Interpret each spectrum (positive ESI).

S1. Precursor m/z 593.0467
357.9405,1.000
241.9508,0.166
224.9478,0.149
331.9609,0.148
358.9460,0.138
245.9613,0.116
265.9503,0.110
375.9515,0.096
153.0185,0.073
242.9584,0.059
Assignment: Likely inorganic or metal-containing ion. It comes off at 1.5 min.

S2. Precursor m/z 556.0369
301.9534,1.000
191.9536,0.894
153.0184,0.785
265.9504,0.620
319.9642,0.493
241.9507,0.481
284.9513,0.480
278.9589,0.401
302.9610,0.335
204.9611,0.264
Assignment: Likely inorganic or metal-containing ion. It comes off at 1.0 min.

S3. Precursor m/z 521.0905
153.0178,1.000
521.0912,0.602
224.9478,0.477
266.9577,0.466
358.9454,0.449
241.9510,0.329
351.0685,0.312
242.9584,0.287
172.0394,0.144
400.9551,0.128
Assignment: Likely inorganic or metal-containing ion. It comes off at 1.4 min.

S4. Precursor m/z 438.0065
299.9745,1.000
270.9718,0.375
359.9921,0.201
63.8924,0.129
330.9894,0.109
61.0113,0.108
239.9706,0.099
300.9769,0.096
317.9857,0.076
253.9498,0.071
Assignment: Likely inorganic or metal-containing ion. It comes off at 0.9 min.

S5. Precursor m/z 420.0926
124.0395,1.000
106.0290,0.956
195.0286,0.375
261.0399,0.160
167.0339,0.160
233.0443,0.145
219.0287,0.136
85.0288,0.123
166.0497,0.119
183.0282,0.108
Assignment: By mass alone: 124.0395 C6H6NO2+, 85.0288 C4H5O2+. It comes off at 1.5 min.

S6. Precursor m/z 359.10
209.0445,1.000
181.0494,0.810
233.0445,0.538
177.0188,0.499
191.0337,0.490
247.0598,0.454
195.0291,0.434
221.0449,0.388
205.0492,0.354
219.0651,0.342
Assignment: Probably not a sample metabolite as such: calcium adduct ion, CaC12H21N3O7+. It comes off at 1.3 min.

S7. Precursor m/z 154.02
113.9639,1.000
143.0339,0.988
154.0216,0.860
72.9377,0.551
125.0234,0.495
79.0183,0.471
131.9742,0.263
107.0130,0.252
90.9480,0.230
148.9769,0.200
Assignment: By mass alone: 79.0183 C5H3O+. It comes off at 1.5 min.

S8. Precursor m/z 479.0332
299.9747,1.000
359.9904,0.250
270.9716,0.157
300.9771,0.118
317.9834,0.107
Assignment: Likely inorganic or metal-containing ion. It comes off at 0.9 min.

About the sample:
Sample origin: Euphorbiaceae
Instrument: Q-Exactive Plus
Preparation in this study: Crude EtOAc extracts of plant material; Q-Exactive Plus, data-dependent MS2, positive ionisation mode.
Material: plant crude extract
Extract: ethyl acetate
Method: Q-Exactive Plus, ddMS2, positive mode
Setting: New Caledonia
Data set: New Caledonian Euphorbiaceae part1
